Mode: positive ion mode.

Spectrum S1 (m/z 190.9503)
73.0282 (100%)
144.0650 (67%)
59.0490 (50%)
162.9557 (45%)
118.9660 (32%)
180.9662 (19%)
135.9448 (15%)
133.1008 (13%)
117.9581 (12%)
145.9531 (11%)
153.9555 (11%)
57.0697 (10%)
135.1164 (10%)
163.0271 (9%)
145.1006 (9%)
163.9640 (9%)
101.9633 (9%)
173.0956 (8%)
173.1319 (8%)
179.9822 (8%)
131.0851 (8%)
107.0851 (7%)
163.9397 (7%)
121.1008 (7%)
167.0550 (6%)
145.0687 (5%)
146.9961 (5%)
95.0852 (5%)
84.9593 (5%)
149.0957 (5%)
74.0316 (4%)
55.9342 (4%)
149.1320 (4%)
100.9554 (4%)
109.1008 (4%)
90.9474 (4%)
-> Neutral losses: CO to 162.9557. Retention time: 10.7 min.

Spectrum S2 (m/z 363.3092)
89.0594 (100%)
74.0962 (60%)
57.0697 (38%) <C4H9+>
71.0853 (36%) <C5H11+>
133.0856 (33%)
151.0960 (32%) <C6H15O4+>
85.1009 (17%) <C6H13+>
318.7910 (11%)
336.8014 (10%)
107.0698 (8%) <C4H11O3+>
59.0489 (7%) <C3H7O+>
69.0697 (7%) <C5H9+>
291.8041 (5%)
156.1015 (5%)
99.1165 (5%) <C7H15+>
345.1836 (5%)
61.0384 (5%)
337.8661 (4%)
348.7309 (4%)
88.8861 (4%)
290.0309 (4%)
83.0852 (4%)
-> [M+H]+ of C20H42O5; a weak lead is 2-[2-[2-[2-(5-methylundecoxy)ethoxy]ethoxy]ethoxy]ethanol, CCCCCCC(C)CCCCOCCOCCOCCOCCO or something close to it. Class: Organooxygen compounds. Retention time: 10.8 min.
Possible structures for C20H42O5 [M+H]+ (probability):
- 3,6,9,12-Tetraoxatetracosan-1-ol, CCCCCCCCCCCCOCCOCCOCCOCCO, p=0.30
- 2-[2-[2-[2-(3-methylundecoxy)ethoxy]ethoxy]ethoxy]ethanol, CCCCCCCCC(C)CCOCCOCCOCCOCCO, p=0.07
- 2-[2-[2-[2-(5-methylundecoxy)ethoxy]ethoxy]ethoxy]ethanol, CCCCCCC(C)CCCCOCCOCCOCCOCCO, p=0.06
- 2-[2-[2-[2-(4-methylundecoxy)ethoxy]ethoxy]ethoxy]ethanol, CCCCCCCC(C)CCCOCCOCCOCCOCCO, p=0.03
- something else, p=0.54

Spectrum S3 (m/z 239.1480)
89.0594 (100%) <C4H9O2+>
195.1221 (60%) <C8H19O5+>
133.0854 (47%)
73.0282 (43%) <C3H5O2+>
59.0490 (20%) <C3H7O+>
57.0697 (11%) <C4H9+>
109.1008 (10%) <C8H13+>
87.0437 (10%) <C4H7O2+>
221.1528 (10%)
95.0851 (8%) <C7H11+>
103.9816 (7%)
123.0799 (7%) <C8H11O+>
69.0697 (7%) <C5H9+>
71.0489 (7%) <C4H7O+>
177.1115 (7%) <C8H17O4+>
121.9918 (6%)
117.9582 (6%)
179.1062 (6%)
125.0957 (6%) <C8H13O+>
81.0696 (6%) <C6H9+>
121.1009 (6%) <C9H13+>
161.0957 (5%)
193.1217 (5%)
203.1791 (5%)
99.0437 (5%) <C5H7O2+>
135.1165 (5%)
161.1321 (5%)
221.1168 (5%)
216.0311 (5%)
147.1166 (5%)
107.0700 (4%) <C4H11O3+>
198.0204 (4%)
107.0852 (4%) <C8H11+>
111.0801 (4%) <C7H11O+>
220.1771 (4%)
223.1168 (4%)
-> [M+H]+ of C10H22O6; a weak lead is pentaethylene glycol, OCCOCCOCCOCCOCCO or something close to it. Class: Organooxygen compounds. Retention time: 10.7 min.
Possible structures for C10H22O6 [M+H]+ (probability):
- pentaethylene glycol, OCCOCCOCCOCCOCCO, p=0.42
- something else, p=0.58

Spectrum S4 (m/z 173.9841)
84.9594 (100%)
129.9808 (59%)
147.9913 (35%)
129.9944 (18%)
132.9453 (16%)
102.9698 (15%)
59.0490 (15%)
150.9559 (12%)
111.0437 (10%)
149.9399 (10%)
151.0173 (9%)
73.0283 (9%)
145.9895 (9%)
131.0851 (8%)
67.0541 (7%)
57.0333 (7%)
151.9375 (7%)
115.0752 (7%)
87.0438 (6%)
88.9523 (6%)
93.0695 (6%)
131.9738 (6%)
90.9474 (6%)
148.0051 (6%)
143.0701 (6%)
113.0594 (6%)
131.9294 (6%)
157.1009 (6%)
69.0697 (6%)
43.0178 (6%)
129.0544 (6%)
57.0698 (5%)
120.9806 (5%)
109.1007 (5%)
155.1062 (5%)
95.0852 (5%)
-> Neutral losses: CO2 to 129.9944. Low-mass fragments fit 43.0178 C2H3O+. Retention time: 10.8 min.

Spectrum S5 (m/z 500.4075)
89.0593 (100%)
133.0855 (41%)
87.0437 (33%) <C4H7O2+>
73.0282 (32%) <C3H5O2+>
59.0490 (29%) <C3H7O+>
299.0606 (19%)
109.1009 (17%) <C8H13+>
69.0697 (16%) <C5H9+>
177.1117 (15%)
167.0553 (14%)
203.1788 (14%) <C15H23+>
121.1009 (14%) <C9H13+>
95.0853 (13%) <C7H11+>
93.0695 (13%) <C7H9+>
81.0697 (12%) <C6H9+>
87.0620 (10%)
119.0851 (10%) <C9H11+>
133.1008 (10%)
147.1013 (10%) <C7H15O3+>
101.0593 (9%) <C5H9O2+>
90.0629 (8%)
103.0750 (8%) <C5H11O2+>
161.1327 (8%) <C12H17+>
74.0962 (8%)
147.1163 (8%) <C11H15+>
159.1168 (8%) <C12H15+>
201.1626 (8%) <C15H21+>
102.0673 (8%)
73.0643 (7%) <C4H9O+>
146.0929 (7%)
135.1166 (7%) <C10H15+>
344.9741 (6%)
80.0544 (6%)
175.1488 (6%)
107.0854 (6%) <C8H11+>
219.1733 (6%) <C15H23O+>
-> C32H54NO3+; most likely C32H50O3 as [M+NH4]+. No structure assigned. Retention time: 10.7 min.

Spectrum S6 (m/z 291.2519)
89.0594 (100%)
71.0853 (40%) <C5H11+>
57.0697 (39%) <C4H9+>
85.1009 (35%) <C6H13+>
107.0699 (28%) <C4H11O3+>
151.0961 (13%) <C6H15O4+>
133.0855 (12%)
263.1161 (11%)
101.0593 (8%) <C5H9O2+>
59.0490 (6%) <C3H7O+>
73.0283 (6%) <C3H5O2+>
99.1166 (5%) <C7H15+>
205.0741 (5%)
166.0859 (5%)
83.0853 (4%)
120.0804 (3%)
72.0887 (3%)
81.0696 (3%)
86.1043 (3%)
264.8726 (3%)
233.9130 (3%)
73.0645 (2%)
90.0628 (2%)
203.9024 (2%)
87.0438 (2%)
84.9595 (2%)
250.9423 (2%)
245.1055 (2%)
99.0801 (2%)
221.9127 (2%)
-> [M+H]+ of C16H34O4; a weak lead is 2-[2-(2-decoxyethoxy)ethoxy]ethanol, CCCCCCCCCCOCCOCCOCCO or something close to it. Class: Organooxygen compounds. Retention time: 10.8 min.
Possible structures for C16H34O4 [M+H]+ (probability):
- 2-[2-(2-decoxyethoxy)ethoxy]ethanol, CCCCCCCCCCOCCOCCOCCO, p=0.55
- 2-[2-(2-decan-2-yloxyethoxy)ethoxy]ethanol, CCCCCCCCC(C)OCCOCCOCCO, p=0.04
- something else, p=0.41

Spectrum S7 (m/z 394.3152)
227.1999 (100%)
87.0438 (100%) <C4H7O2+>
89.0593 (55%) <C4H9O2+>
74.0962 (45%)
195.1223 (40%) <C8H19O5+>
133.0856 (34%)
59.0491 (30%) <C3H7O+>
71.0853 (24%) <C5H11+>
57.0697 (24%) <C4H9+>
199.1688 (23%) <C12H23O2+>
70.0649 (23%)
332.1894 (22%)
85.1009 (15%) <C6H13+>
101.0595 (13%) <C5H9O2+>
320.1890 (12%)
349.2935 (12%) <C19H41O5+>
364.1776 (11%)
228.2033 (9%)
322.1342 (8%)
81.0696 (8%) <C6H9+>
338.1467 (8%)
151.0959 (8%) <C6H15O4+>
69.0699 (7%) <C5H9+>
177.1119 (7%) <C8H17O4+>
293.0669 (7%)
280.8809 (7%)
75.0995 (6%)
260.0314 (6%)
147.8079 (6%)
258.0438 (6%)
338.1997 (6%)
248.9003 (6%)
64.8982 (5%)
-> Ion formula probably C20H44NO6+. Retention time: 10.8 min.

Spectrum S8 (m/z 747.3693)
233.1279 (100%) <C13H17N2O2+>
261.1227 (39%) <C14H17N2O3+>
89.0594 (29%)
86.0962 (22%) <C5H12N+>
133.0855 (18%)
376.1862 (10%) <C19H26N3O5+>
87.0436 (8%) <C4H7O2+>
116.0706 (8%) <C5H10NO2+>
372.1910 (7%) <C20H26N3O4+>
279.1333 (7%)
234.1313 (6%)
469.2435 (5%) <C25H33N4O5+>
177.1121 (4%)
131.0697 (3%)
129.0909 (2%)
344.1941 (2%)
211.1434 (2%)
659.2747 (2%)
262.1258 (2%)
101.0596 (2%)
136.0753 (2%)
-> C39H51N6O9+; most likely C39H50N6O9 as [M+H]+. No structure assigned. Retention time: 10.8 min.

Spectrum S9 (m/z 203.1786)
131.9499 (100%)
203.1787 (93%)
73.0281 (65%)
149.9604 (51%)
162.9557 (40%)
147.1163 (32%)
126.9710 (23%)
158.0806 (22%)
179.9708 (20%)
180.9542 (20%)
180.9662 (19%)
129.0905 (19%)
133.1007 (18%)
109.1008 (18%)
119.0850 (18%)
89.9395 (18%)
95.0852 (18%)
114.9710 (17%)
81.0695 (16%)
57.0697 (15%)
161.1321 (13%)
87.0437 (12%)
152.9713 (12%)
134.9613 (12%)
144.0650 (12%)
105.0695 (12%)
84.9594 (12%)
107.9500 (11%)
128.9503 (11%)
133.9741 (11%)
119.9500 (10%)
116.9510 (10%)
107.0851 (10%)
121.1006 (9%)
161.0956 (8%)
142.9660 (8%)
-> Ion formula C15H23+; adduct and structure open. Some main peaks are unassigned, so the spectrum may be mixed. Retention time: 10.8 min.

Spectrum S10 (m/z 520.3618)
89.0594 (100%)
133.0854 (59%)
73.0282 (33%) <C3H5O2+>
87.0437 (31%) <C4H7O2+>
59.0490 (29%) <C3H7O+>
80.0542 (16%)
177.1117 (14%)
124.0801 (13%)
101.0594 (12%) <C5H9O2+>
109.0750 (12%)
102.0672 (9%)
147.1013 (9%) <C7H15O3+>
81.0695 (9%) <C6H9+>
73.0646 (9%) <C4H9O+>
85.0645 (9%) <C5H9O+>
87.0617 (9%)
103.0749 (8%) <C5H11O2+>
131.0882 (8%)
134.0885 (7%)
95.0851 (6%) <C7H11+>
146.0934 (6%)
143.1068 (6%) <C8H15O2+>
109.1010 (5%) <C8H13+>
75.0437 (5%) <C3H7O2+>
83.0490 (5%) <C5H7O+>
70.0649 (5%) <C4H8N+>
57.0698 (5%) <C4H9+>
71.0489 (5%) <C4H7O+>
66.9932 (5%)
173.1168 (5%) <C9H17O3+>
261.7704 (5%)
221.1383 (5%)
129.0905 (4%) <C7H13O2+>
69.0697 (4%) <C5H9+>
223.7559 (4%)
204.2599 (4%)
-> Ion formula probably C30H50NO6+. Retention time: 10.7 min.

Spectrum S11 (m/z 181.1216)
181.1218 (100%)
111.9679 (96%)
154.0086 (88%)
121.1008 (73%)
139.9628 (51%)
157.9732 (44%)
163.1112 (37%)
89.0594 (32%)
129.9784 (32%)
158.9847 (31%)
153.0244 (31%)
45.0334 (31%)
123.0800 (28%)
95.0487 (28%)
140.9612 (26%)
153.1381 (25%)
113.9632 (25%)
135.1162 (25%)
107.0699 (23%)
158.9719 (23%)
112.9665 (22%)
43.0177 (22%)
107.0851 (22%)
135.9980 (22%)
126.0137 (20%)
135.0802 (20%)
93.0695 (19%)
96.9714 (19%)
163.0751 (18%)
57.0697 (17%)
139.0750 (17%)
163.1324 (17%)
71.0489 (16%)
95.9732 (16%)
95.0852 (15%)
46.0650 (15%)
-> C11H17O2+; most likely C11H16O2 as [M+H]+. No structure assigned. Retention time: 10.7 min.

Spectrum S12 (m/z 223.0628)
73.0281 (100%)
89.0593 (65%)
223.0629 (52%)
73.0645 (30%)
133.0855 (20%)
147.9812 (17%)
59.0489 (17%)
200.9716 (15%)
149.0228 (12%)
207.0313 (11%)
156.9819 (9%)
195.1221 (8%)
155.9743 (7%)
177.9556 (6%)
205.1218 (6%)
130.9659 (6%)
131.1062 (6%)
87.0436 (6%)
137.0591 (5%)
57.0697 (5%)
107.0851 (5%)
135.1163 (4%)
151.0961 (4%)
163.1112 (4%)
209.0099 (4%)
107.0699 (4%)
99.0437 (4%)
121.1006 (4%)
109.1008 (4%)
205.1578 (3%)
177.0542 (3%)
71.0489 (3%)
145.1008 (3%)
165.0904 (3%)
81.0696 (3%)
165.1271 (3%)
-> Low-mass fragments fit 131.1062 C7H15O2+, 89.0593 C4H9O2+, 87.0436 C4H7O2+, 73.0645 C4H9O+, 73.0281 C3H5O2+, 59.0489 C3H7O+. Commonly read as 89.0593 (polyethylene glycol unit), though other structures fit. Retention time: 10.8 min.

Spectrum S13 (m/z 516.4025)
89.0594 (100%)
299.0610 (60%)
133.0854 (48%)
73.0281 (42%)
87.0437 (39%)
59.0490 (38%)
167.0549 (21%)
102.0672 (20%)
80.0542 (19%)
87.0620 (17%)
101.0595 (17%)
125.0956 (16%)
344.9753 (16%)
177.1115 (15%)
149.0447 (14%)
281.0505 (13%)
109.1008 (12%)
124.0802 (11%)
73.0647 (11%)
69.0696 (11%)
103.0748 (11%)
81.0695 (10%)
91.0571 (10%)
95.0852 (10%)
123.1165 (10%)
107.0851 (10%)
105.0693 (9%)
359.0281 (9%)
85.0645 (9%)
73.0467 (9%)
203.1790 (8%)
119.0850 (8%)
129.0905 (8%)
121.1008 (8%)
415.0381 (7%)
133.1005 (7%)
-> Low-mass fragments fit 129.0905 C7H13O2+, 125.0956 C8H13O+, 123.1165 C9H15+, 121.1008 C9H13+, 119.0850 C9H11+, 109.1008 C8H13+, 107.0851 C8H11+, 105.0693 C8H9+, 103.0748 C5H11O2+, 101.0595 C5H9O2+, 95.0852 C7H11+, 89.0594 C4H9O2+, 87.0437 C4H7O2+, 85.0645 C5H9O+, 81.0695 C6H9+, 73.0647 C4H9O+, 73.0281 C3H5O2+, 69.0696 C5H9+, 59.0490 C3H7O+. Commonly read as 89.0594 (polyethylene glycol unit), though other structures fit. Retention time: 10.8 min.

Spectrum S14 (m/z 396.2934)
101.0593 (100%) <C5H9O2+>
87.0438 (38%) <C4H7O2+>
59.0489 (15%) <C3H7O+>
366.1942 (13%)
89.0593 (11%) <C4H9O2+>
133.0854 (6%)
332.1897 (5%)
334.2040 (5%)
338.1985 (4%)
57.0697 (4%) <C4H9+>
85.1009 (4%)
81.0696 (4%)
228.2035 (3%)
117.0906 (3%)
352.2136 (3%)
74.0962 (3%)
69.0697 (3%)
367.1962 (3%)
350.2017 (3%)
115.0748 (2%)
95.0853 (2%)
71.0852 (2%)
-> C19H42NO7+; most likely C19H38O7 as [M+NH4]+. No structure assigned. Retention time: 10.7 min.

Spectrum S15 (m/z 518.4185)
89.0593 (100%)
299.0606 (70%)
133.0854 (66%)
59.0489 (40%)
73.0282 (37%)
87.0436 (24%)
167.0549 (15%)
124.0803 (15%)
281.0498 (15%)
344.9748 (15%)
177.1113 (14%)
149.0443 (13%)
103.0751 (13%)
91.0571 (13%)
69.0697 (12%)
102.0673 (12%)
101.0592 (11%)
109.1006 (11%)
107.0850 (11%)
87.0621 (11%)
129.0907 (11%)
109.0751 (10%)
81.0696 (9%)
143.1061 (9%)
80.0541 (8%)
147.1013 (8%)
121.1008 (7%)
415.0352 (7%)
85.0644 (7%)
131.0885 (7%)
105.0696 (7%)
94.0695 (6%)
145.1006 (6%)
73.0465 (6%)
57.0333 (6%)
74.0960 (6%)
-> Low-mass fragments fit 149.0443 C5H9O5+, 147.1013 C7H15O3+, 145.1006 C11H13+, 143.1061 C8H15O2+, 129.0907 C7H13O2+, 121.1008 C9H13+, 109.1006 C8H13+, 107.0850 C8H11+, 105.0696 C8H9+, 103.0751 C5H11O2+, 101.0592 C5H9O2+, 89.0593 C4H9O2+, 87.0436 C4H7O2+, 85.0644 C5H9O+, 81.0696 C6H9+, 74.0960 C4H12N+, 73.0282 C3H5O2+, 69.0697 C5H9+, 59.0489 C3H7O+, 57.0333 C3H5O+. Commonly read as 89.0593 (polyethylene glycol unit), though other structures fit. Retention time: 10.8 min.

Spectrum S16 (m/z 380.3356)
89.0594 (100%)
133.0854 (44%)
195.1221 (38%) <C8H19O5+>
71.0853 (22%) <C5H11+>
57.0697 (22%) <C4H9+>
85.1009 (20%) <C6H13+>
101.0593 (19%) <C5H9O2+>
335.2784 (19%) <C18H39O5+>
59.0490 (15%) <C3H7O+>
177.1118 (14%)
107.0699 (10%) <C4H11O3+>
151.0960 (7%) <C6H15O4+>
87.0437 (7%) <C4H7O2+>
73.0282 (6%) <C3H5O2+>
115.0749 (5%) <C6H11O2+>
362.2288 (5%)
74.0962 (5%)
99.1165 (4%) <C7H15+>
83.0853 (4%)
336.1622 (4%)
131.0697 (3%)
73.0645 (3%)
117.0906 (3%)
97.1008 (3%)
107.0852 (3%)
69.0697 (3%)
90.0628 (3%)
109.1009 (3%)
354.2214 (3%)
134.0891 (3%)
81.0695 (2%)
196.1261 (2%)
102.0626 (2%)
72.0885 (2%)
363.3080 (2%)
336.2815 (2%)
-> Likely 3,6,9,12-Tetraoxatetracosan-1-ol, CCCCCCCCCCCCOCCOCCOCCOCCO or a close isomer (C20H42O5, [M+NH4]+). Class: Organooxygen compounds. Retention time: 10.7 min.
Possible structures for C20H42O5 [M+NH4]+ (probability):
- 3,6,9,12-Tetraoxatetracosan-1-ol, CCCCCCCCCCCCOCCOCCOCCOCCO, p=0.77
- 2-[2-[2-[2-(5-methylundecoxy)ethoxy]ethoxy]ethoxy]ethanol, CCCCCCC(C)CCCCOCCOCCOCCOCCO, p=0.05
- something else, p=0.18

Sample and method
Source: Archangium primigenium
Instrument: Orbitrap Fusion
Method: Orbitrap Fusion
Title: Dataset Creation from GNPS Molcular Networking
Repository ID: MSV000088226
